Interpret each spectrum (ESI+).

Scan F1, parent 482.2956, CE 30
62.9626, 35; 73.9094, 30; 89.0595, 100 (C4H9O2+); 133.0860, 94 (C6H13O3+); 224.0035, 38 (C5H6NO9+); 378.2430, 39; 381.3899, 40
Interpretation: Ion formula C22H44NO10+; adduct and structure open. A better scan would help confirm this. The spectrum may be mixed. Elutes at 503 s.

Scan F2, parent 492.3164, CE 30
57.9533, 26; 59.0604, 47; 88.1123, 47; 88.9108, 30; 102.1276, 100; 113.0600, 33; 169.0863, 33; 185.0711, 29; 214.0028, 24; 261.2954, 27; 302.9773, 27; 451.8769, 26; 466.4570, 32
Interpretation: Fragments with one fitting formula: 102.1276 C6H16N+, 88.1123 C5H14N+, 59.0604 C2H7N2+. No confident formula. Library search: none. The spectrum may be mixed. Elutes at 520 s.

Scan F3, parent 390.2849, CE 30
57.0698, 6 (C4H9+); 58.0108, 6; 59.0602, 7; 71.0855, 10 (C5H11+); 80.9759, 5; 88.1120, 19 (C5H14N+); 149.0233, 100 (C8H5O3+); 167.0333, 10 (C8H7O4+); 325.9715, 6
Interpretation: Best ion formula, uncertain: C20H40NO6+. This ion alone may not settle the call. The spectrum may be mixed. Elutes at 504 s.

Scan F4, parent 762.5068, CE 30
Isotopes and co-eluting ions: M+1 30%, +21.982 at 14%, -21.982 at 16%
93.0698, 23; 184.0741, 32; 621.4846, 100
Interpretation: Ion formula C43H73NO8P+; adduct and structure open. Elutes at 500 s.

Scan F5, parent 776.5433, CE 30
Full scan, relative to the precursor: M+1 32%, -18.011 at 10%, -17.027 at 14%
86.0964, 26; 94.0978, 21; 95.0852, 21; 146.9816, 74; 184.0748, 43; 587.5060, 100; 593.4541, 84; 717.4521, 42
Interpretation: Fragments with one fitting formula: 95.0852 C7H11+, 86.0964 C5H12N+. No confident formula. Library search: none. Elutes at 522 s.

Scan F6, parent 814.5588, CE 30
86.0963, 18 (C5H12N+); 96.8686, 3; 119.0851, 4; 146.9816, 64; 184.0731, 43 (C5H15NO4P+); 325.2718, 6; 339.2916, 3; 609.4896, 13; 625.5223, 6; 631.4697, 100; 632.4758, 11; 755.4671, 26
Interpretation: Tentatively the lipid PC 36:4;O2 (C44H80NO10P, [M+H]+). The spectrum may be mixed. Elutes at 516 s.

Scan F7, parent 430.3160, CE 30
63.0849, 42; 87.7215, 45; 88.1122, 100 (C5H14N+); 97.1447, 36; 102.1280, 49 (C6H16N+)
Interpretation: Best ion formula, uncertain: C23H44NO6+. This ion alone may not settle the call. The spectrum may be mixed. Elutes at 507 s.

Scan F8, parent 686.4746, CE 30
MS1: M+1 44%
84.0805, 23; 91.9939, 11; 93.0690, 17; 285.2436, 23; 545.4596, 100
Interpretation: Ion formula C37H69NO8P+; adduct and structure open. Elutes at 508 s.

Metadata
Species: Caenorhabditis elegans
Instrument: Thermo Orbitrap ID-X Tribrid
Study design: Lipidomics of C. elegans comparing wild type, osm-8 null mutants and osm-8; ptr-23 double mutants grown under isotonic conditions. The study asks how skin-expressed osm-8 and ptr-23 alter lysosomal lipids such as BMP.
Time: day 1 adult
Medium: NGM plates with OP50, 51 mM NaCl
Genotype: osm-8(dr170) mutant
Material: whole worms (day 1 adults)
Method: positive mode lipidomics, C18
Project: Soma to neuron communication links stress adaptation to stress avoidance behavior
